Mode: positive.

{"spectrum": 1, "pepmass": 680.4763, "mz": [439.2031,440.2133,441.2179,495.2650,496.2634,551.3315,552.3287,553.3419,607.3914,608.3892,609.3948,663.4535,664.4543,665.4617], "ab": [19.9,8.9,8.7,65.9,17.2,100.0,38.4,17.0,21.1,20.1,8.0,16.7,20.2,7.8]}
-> Tentative composition C42H67NO4P+. Class: Organic phosphoric acids and derivatives. tR 673 s.
Assigned peaks: 439.2031 C26H32O4P+; 441.2179 C26H34O4P+; 495.2650 C30H40O4P+ (C12H27N lost); 496.2634 C29H39NO4P+ (C13H28 lost); 553.3419 C34H50O4P+ (C8H17N lost); 607.3914 C38H56O4P+ (C4H11N lost); 608.3892 C37H55NO4P+ (C5H12 lost); 663.4535 C42H64O4P+ (NH3 lost)

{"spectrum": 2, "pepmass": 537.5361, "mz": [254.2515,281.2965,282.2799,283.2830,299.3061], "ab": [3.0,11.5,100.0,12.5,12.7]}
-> [M+H]+ of C34H68N2O2; a weak lead is N-[2-(hexadecanoylamino)ethyl]hexadecanamide, CCCCCCCCCCCCCCCC(=O)NCCNC(=O)CCCCCCCCCCCCCCC or something close to it. Class: Fatty Acyls. tR 676 s.
Assigned peaks: 281.2965 C18H37N2+; 282.2799 C18H36NO+; 299.3061 C18H39N2O+
Structure candidates for C34H68N2O2 [M+H]+, most likely first: N-[2-(hexadecanoylamino)ethyl]hexadecanamide, CCCCCCCCCCCCCCCC(=O)NCCNC(=O)CCCCCCCCCCCCCCC (0.68); other (0.32)

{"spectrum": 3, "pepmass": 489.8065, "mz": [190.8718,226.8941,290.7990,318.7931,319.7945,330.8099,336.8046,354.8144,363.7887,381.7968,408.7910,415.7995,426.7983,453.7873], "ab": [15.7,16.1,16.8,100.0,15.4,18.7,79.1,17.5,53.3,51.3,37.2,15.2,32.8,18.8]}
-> Likely inorganic or metal-containing ion. A better scan would help confirm this. tR 721 s.

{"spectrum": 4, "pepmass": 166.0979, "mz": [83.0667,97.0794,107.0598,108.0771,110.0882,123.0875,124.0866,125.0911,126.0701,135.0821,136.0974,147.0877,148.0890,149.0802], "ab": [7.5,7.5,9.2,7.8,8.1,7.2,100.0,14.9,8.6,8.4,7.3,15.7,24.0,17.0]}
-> Ion C8H12N3O+, likely [M+H]+ of C8H11N3O; structure open. A better scan would help confirm this. tR 728 s.
Assigned peaks: 107.0598 C6H7N2+ (C2H5NO lost); 124.0866 C6H10N3+ (C2H2O lost)
Structure candidates for C8H11N3O [M+H]+, most likely first: N-(2,5-dimethylpyrimidin-4-yl)acetamide, CC(=O)Nc1nc(C)ncc1C (in silico) (0.08); CC(=O)Nc1cnc(C)nc1C (in silico) (0.04); CC(=O)Nc1nc(C)cnc1C (in silico) (0.03); other (0.85)

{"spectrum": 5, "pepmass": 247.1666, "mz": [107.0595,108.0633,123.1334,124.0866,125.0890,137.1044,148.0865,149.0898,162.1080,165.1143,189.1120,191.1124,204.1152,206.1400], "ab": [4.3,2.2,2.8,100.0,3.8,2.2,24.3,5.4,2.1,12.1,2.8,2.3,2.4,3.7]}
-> Ion formula C12H19N6+; adduct and structure open. A better scan would help confirm this. tR 729 s.
Assigned peaks: 107.0595 C6H7N2+ (C6H12N4 lost); 124.0866 C6H10N3+ (C6H9N3 lost); 148.0865 C8H10N3+ (C4H9N3 lost); 165.1143 C8H13N4+ (C4H6N2 lost)

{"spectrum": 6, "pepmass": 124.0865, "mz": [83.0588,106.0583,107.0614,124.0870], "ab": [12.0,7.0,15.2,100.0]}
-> Ion formula C6H10N3+; adduct and structure open. tR 730 s.

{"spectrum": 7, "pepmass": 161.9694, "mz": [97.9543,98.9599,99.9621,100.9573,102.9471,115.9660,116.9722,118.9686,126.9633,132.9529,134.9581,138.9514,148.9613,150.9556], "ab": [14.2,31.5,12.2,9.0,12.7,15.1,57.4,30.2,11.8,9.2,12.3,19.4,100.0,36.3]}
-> Likely inorganic or metal-containing ion. tR 731 s.

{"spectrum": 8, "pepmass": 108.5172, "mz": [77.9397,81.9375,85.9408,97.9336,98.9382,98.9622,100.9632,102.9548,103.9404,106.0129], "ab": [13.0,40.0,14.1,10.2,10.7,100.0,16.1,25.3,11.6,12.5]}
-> Likely inorganic or metal-containing ion. tR 732 s.

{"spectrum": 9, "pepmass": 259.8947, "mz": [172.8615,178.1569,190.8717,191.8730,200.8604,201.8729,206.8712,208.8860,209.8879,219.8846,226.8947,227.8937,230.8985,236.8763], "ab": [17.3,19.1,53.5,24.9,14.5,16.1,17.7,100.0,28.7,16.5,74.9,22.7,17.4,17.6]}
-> Likely inorganic or metal-containing ion. tR 734 s.

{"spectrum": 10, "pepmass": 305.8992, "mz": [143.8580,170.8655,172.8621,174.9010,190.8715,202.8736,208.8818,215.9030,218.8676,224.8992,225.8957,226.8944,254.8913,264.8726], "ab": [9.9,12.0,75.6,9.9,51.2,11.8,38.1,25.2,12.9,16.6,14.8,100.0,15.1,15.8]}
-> Likely inorganic or metal-containing ion. tR 738 s.

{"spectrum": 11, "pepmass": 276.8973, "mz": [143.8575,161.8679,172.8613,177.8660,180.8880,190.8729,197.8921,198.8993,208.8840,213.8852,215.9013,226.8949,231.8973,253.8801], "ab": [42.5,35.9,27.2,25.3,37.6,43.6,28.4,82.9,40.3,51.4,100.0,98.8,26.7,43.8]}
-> Likely inorganic or metal-containing ion. tR 745 s.

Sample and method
Sample origin: Homo sapiens
Acquired on: maXis
Method: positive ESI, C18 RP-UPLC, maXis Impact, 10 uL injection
Material: breast milk
Clinical group: healthy
Extract: methanol-water (4:1)
